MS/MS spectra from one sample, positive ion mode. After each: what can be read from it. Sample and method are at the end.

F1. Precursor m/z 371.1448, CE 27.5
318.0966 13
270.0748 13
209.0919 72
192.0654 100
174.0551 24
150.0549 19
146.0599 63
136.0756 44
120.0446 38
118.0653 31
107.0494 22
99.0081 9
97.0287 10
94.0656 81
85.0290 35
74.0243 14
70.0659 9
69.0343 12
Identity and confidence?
Precursor loses C6H10O5 to 209.0919. Fragments: 209.0919 C10H13N2O3+, 192.0654 C10H10NO3+, 146.0599 C9H8NO+, 136.0756 C8H10NO+, 120.0446 C7H6NO+, 94.0656 C6H8N+. Tentatively NC(CC(=O)c1ccccc1NC1OC(CO)C(O)C(O)C1O)C(=O)O (C16H22N2O8, [M+H]+). Confidence 0.61.
Possible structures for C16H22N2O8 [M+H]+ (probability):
NC(CC(=O)c1ccccc1NC1OC(CO)C(O)C(O)C1O)C(=O)O, p=61%
something else, p=39%

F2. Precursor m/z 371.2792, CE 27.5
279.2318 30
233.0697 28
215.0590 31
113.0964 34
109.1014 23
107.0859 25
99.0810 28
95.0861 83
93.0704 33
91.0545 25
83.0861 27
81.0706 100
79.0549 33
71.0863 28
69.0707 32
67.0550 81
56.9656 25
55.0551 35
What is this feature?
Peaks explained: 95.0861 C7H11+, 81.0706 C6H9+, 67.0550 C5H7+, 55.0551 C4H7+. Likely formula C21H38O5 ([M+H]+, ion C21H39O5+). Confidence 0.71.

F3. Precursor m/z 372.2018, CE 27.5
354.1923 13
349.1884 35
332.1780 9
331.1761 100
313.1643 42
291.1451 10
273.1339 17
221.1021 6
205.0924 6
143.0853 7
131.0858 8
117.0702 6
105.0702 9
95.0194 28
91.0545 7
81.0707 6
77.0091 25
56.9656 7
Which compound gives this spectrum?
Precursor loses H2O to 354.1923. Fragment formulas: 354.1923 C18H28NO6+, 331.1761 C16H27O7+, 291.1451 C13H23O7+, 273.1339 C13H21O6+, 131.0858 C10H11+, 105.0702 C8H9+. Ion formula probably C18H30NO7+. Confidence 0.67.

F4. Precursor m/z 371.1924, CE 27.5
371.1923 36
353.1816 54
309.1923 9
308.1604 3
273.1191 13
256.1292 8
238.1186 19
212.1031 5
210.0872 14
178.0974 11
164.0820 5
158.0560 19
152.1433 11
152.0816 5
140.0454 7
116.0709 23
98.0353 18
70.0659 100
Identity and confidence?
Assigned ions: 238.1186 C11H16N3O3+, 210.0872 C9H12N3O3+, 158.0560 C5H8N3O3+, 116.0709 C5H10NO2+, 98.0353 C3H4N3O+, 70.0659 C4H8N+. Ion formula probably C16H27N4O6+. Confidence 0.77.

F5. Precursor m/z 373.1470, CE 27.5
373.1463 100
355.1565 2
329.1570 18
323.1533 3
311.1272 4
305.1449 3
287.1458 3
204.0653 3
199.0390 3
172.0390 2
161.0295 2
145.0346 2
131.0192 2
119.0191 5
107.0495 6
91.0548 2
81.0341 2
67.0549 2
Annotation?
Precursor loses CO2 to 329.1570. By mass alone: 107.0495 C7H7O+, 91.0548 C7H7+, 81.0341 C5H5O+.

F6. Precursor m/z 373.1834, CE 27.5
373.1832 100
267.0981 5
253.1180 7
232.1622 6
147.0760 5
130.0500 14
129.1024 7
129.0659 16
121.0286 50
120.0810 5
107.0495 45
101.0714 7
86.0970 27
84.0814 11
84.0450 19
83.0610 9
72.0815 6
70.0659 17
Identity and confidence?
By mass alone: 130.0500 C5H8NO3+, 129.0659 C5H9N2O2+, 107.0495 C7H7O+, 86.0970 C5H12N+, 84.0450 C4H6NO+.

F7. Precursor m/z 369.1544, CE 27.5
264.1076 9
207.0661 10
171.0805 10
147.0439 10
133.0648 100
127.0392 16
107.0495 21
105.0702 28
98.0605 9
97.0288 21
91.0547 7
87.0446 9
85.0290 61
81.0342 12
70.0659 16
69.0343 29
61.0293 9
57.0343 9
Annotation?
By mass alone: 133.0648 C9H9O+, 107.0495 C7H7O+, 105.0702 C8H9+, 97.0288 C5H5O2+, 85.0290 C4H5O2+.

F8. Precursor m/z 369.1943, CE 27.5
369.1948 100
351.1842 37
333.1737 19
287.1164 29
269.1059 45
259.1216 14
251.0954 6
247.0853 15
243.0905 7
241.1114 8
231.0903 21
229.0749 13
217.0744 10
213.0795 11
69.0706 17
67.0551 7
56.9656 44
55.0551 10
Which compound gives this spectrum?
Reads as calcium adduct ion (CaC18H33O5+). Confidence 0.58.

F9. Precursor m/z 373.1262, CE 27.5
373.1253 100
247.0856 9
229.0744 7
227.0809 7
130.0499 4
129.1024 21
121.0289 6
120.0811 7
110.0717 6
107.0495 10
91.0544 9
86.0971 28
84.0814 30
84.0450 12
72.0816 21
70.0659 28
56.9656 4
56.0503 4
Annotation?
By mass alone: 129.1024 C6H13N2O+, 107.0495 C7H7O+, 86.0971 C5H12N+, 84.0814 C5H10N+, 84.0450 C4H6NO+.

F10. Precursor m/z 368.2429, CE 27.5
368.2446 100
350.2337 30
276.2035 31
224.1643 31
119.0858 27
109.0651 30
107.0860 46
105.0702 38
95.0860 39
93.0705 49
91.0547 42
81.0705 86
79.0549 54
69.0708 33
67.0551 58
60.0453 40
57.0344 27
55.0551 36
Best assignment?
Precursor loses H2O to 350.2337. Ion formula probably C20H34NO5+. Confidence 0.54.

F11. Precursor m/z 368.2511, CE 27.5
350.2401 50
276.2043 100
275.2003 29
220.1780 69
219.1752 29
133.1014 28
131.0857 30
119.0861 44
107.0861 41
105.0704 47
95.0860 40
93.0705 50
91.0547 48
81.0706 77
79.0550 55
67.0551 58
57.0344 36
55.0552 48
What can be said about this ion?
By mass alone: 119.0861 C9H11+, 105.0704 C8H9+, 93.0705 C7H9+, 91.0547 C7H7+, 81.0706 C6H9+.

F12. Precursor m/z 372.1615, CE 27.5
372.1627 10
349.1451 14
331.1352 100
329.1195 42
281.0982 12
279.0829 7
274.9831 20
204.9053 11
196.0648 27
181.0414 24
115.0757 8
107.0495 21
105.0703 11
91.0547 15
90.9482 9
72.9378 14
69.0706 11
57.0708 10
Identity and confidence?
Precursor loses C3H9NO2 to 281.0982. By mass alone: 115.0757 C6H11O2+, 107.0495 C7H7O+, 105.0703 C8H9+, 91.0547 C7H7+.

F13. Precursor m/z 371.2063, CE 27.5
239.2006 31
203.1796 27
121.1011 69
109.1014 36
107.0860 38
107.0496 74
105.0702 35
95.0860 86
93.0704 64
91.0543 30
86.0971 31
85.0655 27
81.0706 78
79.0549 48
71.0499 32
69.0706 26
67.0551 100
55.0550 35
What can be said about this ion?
By mass alone: 121.1011 C9H13+, 107.0496 C7H7O+, 95.0860 C7H11+, 93.0704 C7H9+, 81.0706 C6H9+.

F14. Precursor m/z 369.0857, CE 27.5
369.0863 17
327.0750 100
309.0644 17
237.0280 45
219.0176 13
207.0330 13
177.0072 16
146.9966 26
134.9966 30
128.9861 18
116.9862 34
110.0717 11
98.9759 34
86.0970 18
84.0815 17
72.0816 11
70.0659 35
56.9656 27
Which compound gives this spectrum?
Precursor loses C2H4O2 to 309.0644, C6H10O5 to 207.0330. By mass alone: 110.0717 C5H8N3+, 86.0970 C5H12N+, 84.0815 C5H10N+.

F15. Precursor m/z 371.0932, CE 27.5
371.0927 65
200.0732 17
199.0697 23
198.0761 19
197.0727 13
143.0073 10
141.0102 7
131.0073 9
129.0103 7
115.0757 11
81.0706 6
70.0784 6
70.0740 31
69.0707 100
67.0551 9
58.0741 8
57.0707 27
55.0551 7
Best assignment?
By mass alone: 115.0757 C6H11O2+, 81.0706 C6H9+.

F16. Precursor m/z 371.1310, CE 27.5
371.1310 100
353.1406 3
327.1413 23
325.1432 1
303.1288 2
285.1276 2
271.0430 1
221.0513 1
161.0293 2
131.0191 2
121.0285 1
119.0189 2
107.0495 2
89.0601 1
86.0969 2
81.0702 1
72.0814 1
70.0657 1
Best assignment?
Precursor loses CO2 to 327.1413. By mass alone: 107.0495 C7H7O+, 89.0601 C4H9O2+, 86.0969 C5H12N+, 70.0657 C4H8N+.

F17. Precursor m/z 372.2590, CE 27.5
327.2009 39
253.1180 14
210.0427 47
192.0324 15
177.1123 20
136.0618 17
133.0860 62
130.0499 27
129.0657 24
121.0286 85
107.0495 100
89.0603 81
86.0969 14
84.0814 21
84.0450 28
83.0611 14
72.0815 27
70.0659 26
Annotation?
By mass alone: 133.0860 C6H13O3+, 107.0495 C7H7O+, 89.0603 C4H9O2+, 84.0450 C4H6NO+, 72.0815 C4H10N+.

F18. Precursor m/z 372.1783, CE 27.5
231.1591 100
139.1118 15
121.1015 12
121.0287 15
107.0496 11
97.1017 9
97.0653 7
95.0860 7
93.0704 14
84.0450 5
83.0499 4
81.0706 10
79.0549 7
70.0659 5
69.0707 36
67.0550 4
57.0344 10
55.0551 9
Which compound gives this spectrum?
Precursor loses C2H8NO4P to 231.1591. By mass alone: 139.1118 C9H15O+, 121.1015 C9H13+, 107.0496 C7H7O+, 93.0704 C7H9+, 81.0706 C6H9+.

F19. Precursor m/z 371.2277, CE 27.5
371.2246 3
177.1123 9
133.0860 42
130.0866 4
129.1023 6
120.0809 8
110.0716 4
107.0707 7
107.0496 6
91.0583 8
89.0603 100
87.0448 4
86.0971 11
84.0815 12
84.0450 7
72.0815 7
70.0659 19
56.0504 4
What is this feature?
By mass alone: 133.0860 C6H13O3+, 120.0809 C8H10N+, 89.0603 C4H9O2+, 86.0971 C5H12N+, 84.0815 C5H10N+.

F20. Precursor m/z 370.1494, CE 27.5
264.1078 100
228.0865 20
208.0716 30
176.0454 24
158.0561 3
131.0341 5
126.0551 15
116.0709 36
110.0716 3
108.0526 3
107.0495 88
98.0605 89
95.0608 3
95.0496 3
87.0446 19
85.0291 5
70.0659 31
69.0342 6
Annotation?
Peaks explained: 264.1078 C10H18NO7+, 98.0605 C5H8NO+. Ion formula probably C17H24NO8+. Confidence 0.77.

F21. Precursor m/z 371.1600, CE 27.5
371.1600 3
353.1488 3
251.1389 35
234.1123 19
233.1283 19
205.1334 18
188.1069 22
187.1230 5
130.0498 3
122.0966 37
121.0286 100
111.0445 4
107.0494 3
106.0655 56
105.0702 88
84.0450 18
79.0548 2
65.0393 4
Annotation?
Fragment formulas: 122.0966 C8H12N+, 121.0286 C7H5O2+, 106.0655 C7H8N+, 105.0702 C8H9+. Ion formula probably C20H23N2O5+. Confidence 0.80.

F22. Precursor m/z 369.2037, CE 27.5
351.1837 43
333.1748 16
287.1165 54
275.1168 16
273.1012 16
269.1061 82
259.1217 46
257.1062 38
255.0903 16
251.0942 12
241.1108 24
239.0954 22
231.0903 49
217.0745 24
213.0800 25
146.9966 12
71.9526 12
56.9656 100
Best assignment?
Reads as metal adduct ion. Confidence 0.53.

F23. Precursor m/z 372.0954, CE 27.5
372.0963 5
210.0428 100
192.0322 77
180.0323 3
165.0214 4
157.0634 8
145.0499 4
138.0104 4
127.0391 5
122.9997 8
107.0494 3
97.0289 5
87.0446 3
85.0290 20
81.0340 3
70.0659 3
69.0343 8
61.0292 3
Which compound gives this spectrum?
Precursor loses C6H10O5 to 210.0428, C6H12O6 to 192.0322. Fragments: 210.0428 C9H9ClN3O+, 192.0322 C9H7ClN3+, 122.9997 C7H4Cl+, 97.0289 C5H5O2+, 85.0290 C4H5O2+, 69.0343 C4H5O+. Likely formula C15H18ClN3O6 ([M+H]+, ion C15H19ClN3O6+). Confidence 0.77.

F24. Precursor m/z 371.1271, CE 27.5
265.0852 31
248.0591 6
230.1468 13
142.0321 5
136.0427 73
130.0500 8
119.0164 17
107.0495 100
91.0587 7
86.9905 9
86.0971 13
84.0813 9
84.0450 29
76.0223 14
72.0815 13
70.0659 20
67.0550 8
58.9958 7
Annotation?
Ion formula probably C16H23N2O6S+. Confidence 0.59.

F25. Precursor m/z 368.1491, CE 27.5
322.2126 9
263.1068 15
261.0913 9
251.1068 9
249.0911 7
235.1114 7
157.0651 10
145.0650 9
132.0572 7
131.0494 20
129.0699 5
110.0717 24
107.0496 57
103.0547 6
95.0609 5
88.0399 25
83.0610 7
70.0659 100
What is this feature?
Peaks explained: 107.0496 C7H7O+, 70.0659 C4H8N+. Ion formula probably C21H22NO5+. Confidence 0.61.

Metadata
Study organism: Cucurbita moschata
Acquired on: Q Exactive
Title: Reference metabolome of Cucurbita moschata, several tissues, redundant spectra removed
